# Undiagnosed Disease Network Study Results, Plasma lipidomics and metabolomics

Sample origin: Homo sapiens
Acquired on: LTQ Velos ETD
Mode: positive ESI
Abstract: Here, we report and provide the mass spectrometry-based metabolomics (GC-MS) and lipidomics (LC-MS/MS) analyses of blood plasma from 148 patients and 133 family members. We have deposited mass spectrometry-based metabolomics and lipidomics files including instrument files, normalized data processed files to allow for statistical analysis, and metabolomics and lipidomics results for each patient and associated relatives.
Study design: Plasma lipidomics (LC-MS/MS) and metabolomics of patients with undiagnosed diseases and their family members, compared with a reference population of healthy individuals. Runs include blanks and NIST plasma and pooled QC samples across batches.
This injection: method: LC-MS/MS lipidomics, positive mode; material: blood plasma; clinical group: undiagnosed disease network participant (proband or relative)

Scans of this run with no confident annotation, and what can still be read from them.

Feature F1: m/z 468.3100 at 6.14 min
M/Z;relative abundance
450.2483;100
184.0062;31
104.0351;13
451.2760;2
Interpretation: Tentative composition C22H47NO7P+. A better scan would help confirm this. Much of the strong signal is not assigned to this ion.

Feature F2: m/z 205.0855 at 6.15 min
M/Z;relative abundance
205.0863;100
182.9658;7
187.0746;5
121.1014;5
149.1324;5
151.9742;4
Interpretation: C12H13O3+; most likely C12H12O3 as [M+H]+. No structure assigned.

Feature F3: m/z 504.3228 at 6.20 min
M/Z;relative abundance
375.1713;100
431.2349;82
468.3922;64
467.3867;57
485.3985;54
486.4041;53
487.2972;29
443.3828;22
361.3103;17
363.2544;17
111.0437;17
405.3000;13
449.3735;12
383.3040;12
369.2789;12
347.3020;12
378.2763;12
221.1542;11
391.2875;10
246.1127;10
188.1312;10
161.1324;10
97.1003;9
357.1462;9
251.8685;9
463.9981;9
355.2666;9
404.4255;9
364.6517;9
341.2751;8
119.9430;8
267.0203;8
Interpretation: Tentatively CC(C)(C)c1cc2c(c(C(C)(C)C)c1)OP(=O)(O)Oc1c(cc(C(C)(C)C)cc1C(C)(C)C)C2 (C29H43O4P, [M+NH4]+).

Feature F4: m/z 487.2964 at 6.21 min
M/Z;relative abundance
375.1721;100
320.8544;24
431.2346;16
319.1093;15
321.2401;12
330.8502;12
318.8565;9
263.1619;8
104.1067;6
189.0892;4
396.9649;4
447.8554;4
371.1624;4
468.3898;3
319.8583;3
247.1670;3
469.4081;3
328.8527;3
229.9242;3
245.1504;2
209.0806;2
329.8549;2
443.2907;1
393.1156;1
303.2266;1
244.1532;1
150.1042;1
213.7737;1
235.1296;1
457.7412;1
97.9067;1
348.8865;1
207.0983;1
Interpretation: C29H44O4P+; most likely C29H43O4P as [M+H]+. No structure assigned. Class: Organic phosphoric acids and derivatives. A better scan would help confirm this.
Structure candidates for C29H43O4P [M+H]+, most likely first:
CC(C)(C)c1cc2c(c(C(C)(C)C)c1)OP(=O)(O)Oc1c(cc(C(C)(C)C)cc1C(C)(C)C)C2, p=0.43
CC(C)(C)c1ccc2c(C(C)(C)C)c1Cc1c(C(C)(C)C)ccc(c1C(C)(C)C)OP(=O)(O)O2, p=0.03
COP1(=O)Oc2c(cc(C(C)(C)C)cc2C(C)(C)C)-c2cc(C(C)(C)C)cc(C(C)(C)C)c2O1, p=0.03
CC(C)(C)c1cc2c(c(C(C)(C)C)c1)Cc1c(cc(C(C)(C)C)cc1C(C)(C)C)OP(=O)(O)O2, p=0.03
not listed, p=0.48
Peak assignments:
319.1093 C17H20O4P+ loss of C12H24
375.1721 C21H28O4P+ loss of C8H16
431.2346 C25H36O4P+ loss of C4H8

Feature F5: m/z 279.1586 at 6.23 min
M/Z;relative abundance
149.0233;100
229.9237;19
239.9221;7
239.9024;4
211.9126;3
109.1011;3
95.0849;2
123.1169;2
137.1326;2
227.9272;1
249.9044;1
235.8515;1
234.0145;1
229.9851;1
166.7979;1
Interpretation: C16H23O4+; most likely C16H22O4 as [M+H]+. No structure assigned.
Structure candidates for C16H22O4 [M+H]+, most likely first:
Dibutyl phthalate, CCCCOC(=O)c1ccccc1C(=O)OCCCC, p=0.30
Diisobutyl phthalate, CC(C)COC(=O)c1ccccc1C(=O)OCC(C)C, p=0.08
MEHP, CCCCC(CC)COC(=O)c1ccccc1C(=O)O, p=0.05
Octyl hydrogen phthalate, CCCCCCCCOC(=O)c1ccccc1C(=O)O, p=0.05
not listed, p=0.52
Peak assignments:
149.0233 C8H5O3+ loss of C8H18O

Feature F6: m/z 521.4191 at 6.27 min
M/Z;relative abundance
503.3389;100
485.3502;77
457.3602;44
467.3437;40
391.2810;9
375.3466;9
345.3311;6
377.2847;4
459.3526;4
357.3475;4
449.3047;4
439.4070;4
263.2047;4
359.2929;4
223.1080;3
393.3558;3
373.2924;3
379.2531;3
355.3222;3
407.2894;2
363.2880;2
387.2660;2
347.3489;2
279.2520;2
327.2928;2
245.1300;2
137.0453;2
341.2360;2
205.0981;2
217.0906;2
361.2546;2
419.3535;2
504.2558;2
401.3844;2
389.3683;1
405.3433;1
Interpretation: Tentative composition C32H57O5+. A better scan would help confirm this. Much of the strong signal is not assigned to this ion.

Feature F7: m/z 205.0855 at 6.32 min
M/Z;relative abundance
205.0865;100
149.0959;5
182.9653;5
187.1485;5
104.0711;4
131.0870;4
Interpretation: Tentative composition C12H13O3+.

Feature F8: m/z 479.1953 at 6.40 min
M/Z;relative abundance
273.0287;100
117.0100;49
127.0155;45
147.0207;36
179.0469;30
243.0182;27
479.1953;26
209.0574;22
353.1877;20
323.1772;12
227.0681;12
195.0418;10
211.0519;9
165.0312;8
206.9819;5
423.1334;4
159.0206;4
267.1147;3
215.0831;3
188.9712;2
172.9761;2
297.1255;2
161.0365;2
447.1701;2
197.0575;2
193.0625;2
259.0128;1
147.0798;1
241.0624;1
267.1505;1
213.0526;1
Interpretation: C21H37O8P2+; most likely C21H36O8P2 as [M+H]+. No structure assigned.
Structure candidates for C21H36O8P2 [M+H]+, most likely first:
COP(=O)(OC)OCC1(CO)COP(Oc2ccc(C(C)(C)C)cc2C(C)(C)C)OC1 (in silico), p=0.13
not listed, p=0.87
Peak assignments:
127.0155 C2H8O4P+
147.0207 C5H8O3P+
165.0312 C5H10O4P+
179.0469 C6H12O4P+
195.0418 C6H12O5P+
206.9819 C2H9O7P2+
209.0574 C7H14O5P+
211.0519 C10H12O3P+
243.0182 C6H13O6P2+
273.0287 C7H15O7P2+
323.1772 C18H28O3P+ loss of C3H9O5P
353.1877 C19H30O4P+ loss of C2H7O4P
423.1334 C17H29O8P2+ loss of C4H8
479.1953 precursor
